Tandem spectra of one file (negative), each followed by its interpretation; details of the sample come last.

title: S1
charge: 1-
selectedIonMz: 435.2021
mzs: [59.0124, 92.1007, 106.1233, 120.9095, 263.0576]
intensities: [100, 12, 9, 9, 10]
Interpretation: Ion formula probably C23H31O8-. Retention time: 3.3 min. Energy setting: 32.5.

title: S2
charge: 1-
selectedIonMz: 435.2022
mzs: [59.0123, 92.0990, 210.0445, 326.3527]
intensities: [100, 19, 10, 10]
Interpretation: Ion formula probably C23H31O8-. Much of the strong signal is not assigned to this ion. Retention time: 3.1 min. Energy setting: 32.5.

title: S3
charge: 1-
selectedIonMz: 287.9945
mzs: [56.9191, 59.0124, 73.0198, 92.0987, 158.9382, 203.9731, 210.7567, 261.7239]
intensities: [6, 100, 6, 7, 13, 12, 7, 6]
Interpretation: Tentative formulas, best first: C8H8N3O5P2-, score 0.18. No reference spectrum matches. Retention time: 3.6 min. Energy setting: 32.5.

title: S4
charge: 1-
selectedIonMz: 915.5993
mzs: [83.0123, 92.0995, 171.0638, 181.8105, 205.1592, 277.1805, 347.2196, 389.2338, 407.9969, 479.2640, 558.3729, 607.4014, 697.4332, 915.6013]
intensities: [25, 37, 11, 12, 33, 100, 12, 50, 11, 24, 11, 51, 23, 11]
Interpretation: The ion is C56H83O10-. A better scan would help confirm this. Retention time: 3.3 min. Energy setting: 32.5.

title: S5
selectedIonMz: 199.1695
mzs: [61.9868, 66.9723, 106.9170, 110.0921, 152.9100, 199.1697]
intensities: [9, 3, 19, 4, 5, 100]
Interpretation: Ion formula probably C12H23O2-. Retention time: 3.1 min. Energy setting: 32.5.

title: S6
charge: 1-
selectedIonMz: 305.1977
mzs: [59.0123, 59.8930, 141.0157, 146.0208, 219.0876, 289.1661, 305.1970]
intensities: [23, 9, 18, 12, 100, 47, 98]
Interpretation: Tentative formulas, best first: C16H25N4O2-, score 0.48. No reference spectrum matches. Retention time: 3.9 min. Energy setting: 32.5.

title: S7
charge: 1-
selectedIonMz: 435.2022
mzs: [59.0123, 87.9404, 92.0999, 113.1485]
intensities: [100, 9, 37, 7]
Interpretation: Ion formula probably C23H31O8-. Much of the strong signal is not assigned to this ion. Retention time: 3.0 min. Energy setting: 32.5.

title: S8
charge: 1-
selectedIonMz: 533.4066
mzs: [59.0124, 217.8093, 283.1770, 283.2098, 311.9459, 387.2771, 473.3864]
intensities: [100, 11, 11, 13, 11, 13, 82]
label: [null, null, "C13H23N4O3-", null, null, "C24H37NO3-•", null]
Interpretation: Ion formula probably C30H53N4O4-. A better scan would help confirm this. Retention time: 4.1 min. Energy setting: 32.5.

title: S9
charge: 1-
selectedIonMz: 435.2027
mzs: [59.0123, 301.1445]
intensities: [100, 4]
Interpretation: No formula scored well. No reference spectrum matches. Retention time: 3.7 min. Energy setting: 32.5.

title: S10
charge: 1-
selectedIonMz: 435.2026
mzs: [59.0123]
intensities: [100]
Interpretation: Ion formula probably C23H31O8-. Much of the strong signal is not assigned to this ion. Retention time: 3.6 min. Energy setting: 32.5.

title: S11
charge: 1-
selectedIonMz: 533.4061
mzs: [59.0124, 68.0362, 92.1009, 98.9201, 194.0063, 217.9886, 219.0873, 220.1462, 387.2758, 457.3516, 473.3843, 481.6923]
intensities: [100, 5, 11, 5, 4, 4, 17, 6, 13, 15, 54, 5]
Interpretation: Losses from the precursor: C2H4O2 to 473.3843. Tentative formulas, best first: C30H53N4O4-, score 0.08. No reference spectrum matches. Retention time: 3.2 min. Energy setting: 32.5.

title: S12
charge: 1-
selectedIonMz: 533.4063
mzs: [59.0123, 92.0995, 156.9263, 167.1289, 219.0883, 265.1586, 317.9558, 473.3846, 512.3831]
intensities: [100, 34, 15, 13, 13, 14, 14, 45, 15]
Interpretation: Losses from the precursor: C2H4O2 to 473.3846. No formula scored well. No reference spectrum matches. Retention time: 3.1 min. Energy setting: 32.5.

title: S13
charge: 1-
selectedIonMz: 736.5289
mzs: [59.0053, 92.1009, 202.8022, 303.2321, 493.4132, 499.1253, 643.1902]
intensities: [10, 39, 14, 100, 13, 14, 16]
label: [null, null, null, "C20H31O2-", "C30H55NO4-•", null, null]
Interpretation: Likely the lipid PC O-34:5 (C42H76NO7P, [M-H]-). Retention time: 3.5 min. Energy setting: 32.5.

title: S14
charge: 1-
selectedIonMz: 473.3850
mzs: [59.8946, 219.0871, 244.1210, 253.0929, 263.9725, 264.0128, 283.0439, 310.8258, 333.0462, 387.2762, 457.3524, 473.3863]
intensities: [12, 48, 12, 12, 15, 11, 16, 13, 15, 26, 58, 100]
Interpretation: Tentative formulas, best first: C28H49N4O2-, score 0.25. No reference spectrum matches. Retention time: 3.2 min. Energy setting: 32.5.

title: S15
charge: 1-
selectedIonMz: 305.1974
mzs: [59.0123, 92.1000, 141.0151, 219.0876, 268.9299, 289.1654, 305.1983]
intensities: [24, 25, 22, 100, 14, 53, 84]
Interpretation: Tentative formulas, best first: C16H25N4O2-, score 0.13. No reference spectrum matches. Retention time: 3.5 min. Energy setting: 32.5.

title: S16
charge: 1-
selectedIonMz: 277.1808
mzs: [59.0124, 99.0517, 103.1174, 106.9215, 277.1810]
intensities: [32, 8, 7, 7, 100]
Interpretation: Ion formula probably C17H25O3-. Retention time: 3.1 min. Energy setting: 32.5.

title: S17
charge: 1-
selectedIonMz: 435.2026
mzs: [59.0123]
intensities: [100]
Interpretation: Ion formula probably C23H31O8-. Much of the strong signal is not assigned to this ion. Retention time: 4.0 min. Energy setting: 32.5.

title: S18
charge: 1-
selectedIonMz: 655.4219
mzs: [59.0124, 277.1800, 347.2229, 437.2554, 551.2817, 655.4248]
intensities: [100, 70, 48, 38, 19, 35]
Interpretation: Tentative formulas, best first: C40H55N4O4-, score 0.15. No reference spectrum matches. Retention time: 3.2 min. Energy setting: 32.5.

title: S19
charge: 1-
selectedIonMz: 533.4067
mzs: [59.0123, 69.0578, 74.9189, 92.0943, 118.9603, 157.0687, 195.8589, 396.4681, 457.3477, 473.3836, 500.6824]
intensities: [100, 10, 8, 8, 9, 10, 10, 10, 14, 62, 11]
label: [null, null, null, null, null, null, null, null, null, "C28H49N4O2-", null]
Interpretation: Ion formula probably C30H53N4O4-. A better scan would help confirm this. Retention time: 4.0 min. Energy setting: 32.5.

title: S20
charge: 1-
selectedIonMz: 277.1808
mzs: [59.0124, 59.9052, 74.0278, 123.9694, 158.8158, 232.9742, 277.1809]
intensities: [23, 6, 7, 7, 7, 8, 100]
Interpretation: Ion formula probably C17H25O3-. Retention time: 3.2 min. Energy setting: 32.5.

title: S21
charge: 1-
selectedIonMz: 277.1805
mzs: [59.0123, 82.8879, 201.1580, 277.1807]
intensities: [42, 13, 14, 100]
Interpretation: Ion formula probably C17H25O3-. Retention time: 3.4 min. Energy setting: 32.5.

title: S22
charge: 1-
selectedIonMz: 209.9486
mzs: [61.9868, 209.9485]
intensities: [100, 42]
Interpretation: Reads as inorganic or metal-containing ion. Retention time: 3.6 min. Energy setting: 32.5.

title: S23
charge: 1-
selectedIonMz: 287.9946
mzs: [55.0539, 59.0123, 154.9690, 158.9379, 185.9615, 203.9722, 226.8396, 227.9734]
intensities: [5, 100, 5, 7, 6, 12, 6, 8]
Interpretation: Tentative formulas, best first: C8H8N3O5P2-, score 0.11; C10H8Cl2N3O3-, score 0.10. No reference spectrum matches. Retention time: 3.7 min. Energy setting: 32.5.

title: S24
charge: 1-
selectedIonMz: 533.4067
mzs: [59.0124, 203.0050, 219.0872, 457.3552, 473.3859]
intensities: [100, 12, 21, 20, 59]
label: [null, null, "C10H11N4O2-", "C29H47NO3-•", null]
Interpretation: Ion formula probably C30H53N4O4-. A better scan would help confirm this. Retention time: 3.8 min. Energy setting: 32.5.

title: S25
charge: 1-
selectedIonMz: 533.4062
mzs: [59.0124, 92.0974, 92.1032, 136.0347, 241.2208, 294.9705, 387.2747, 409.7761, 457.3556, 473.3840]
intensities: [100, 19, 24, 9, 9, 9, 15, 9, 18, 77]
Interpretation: Losses from the precursor: C2H4O2 to 473.3840. Tentative formulas, best first: C30H53N4O4-, score 0.09. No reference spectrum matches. Retention time: 3.5 min. Energy setting: 32.5.

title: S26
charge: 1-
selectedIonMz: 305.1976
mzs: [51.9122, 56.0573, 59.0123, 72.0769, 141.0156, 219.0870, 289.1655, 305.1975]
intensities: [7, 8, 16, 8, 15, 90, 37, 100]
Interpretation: Tentative formulas, best first: C16H25N4O2-, score 0.54. If right, neutral C16H26N4O2, [M-H]-. Assuming C16H25N4O2-: peaks explained: 289.1655 C15H21N4O2-, 219.0870 C10H11N4O2-. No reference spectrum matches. Retention time: 4.0 min. Energy setting: 32.5.

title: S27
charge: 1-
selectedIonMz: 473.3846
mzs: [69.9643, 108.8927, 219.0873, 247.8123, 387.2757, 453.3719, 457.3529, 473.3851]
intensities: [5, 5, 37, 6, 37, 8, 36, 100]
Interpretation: Tentative formulas, best first: C28H49N4O2-, score 0.14. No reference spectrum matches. Retention time: 3.5 min. Energy setting: 32.5.

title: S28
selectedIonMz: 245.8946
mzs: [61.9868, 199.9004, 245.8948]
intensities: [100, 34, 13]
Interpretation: Reads as inorganic or metal-containing ion. Retention time: 3.5 min. Energy setting: 32.5.

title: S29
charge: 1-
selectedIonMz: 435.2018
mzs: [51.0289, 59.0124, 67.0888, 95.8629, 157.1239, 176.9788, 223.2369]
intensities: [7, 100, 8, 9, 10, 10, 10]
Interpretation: Ion formula probably C23H31O8-. A better scan would help confirm this. Retention time: 3.4 min. Energy setting: 32.5.

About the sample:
Sample origin: Homo sapiens
Instrument: Thermo Q Exactive Orbitrap
Extract: MeOH:MeCN:H2O (5:3:2)
Material: cultured CD34+-derived reticulocytes
Method: lipidomics, negative mode
Project: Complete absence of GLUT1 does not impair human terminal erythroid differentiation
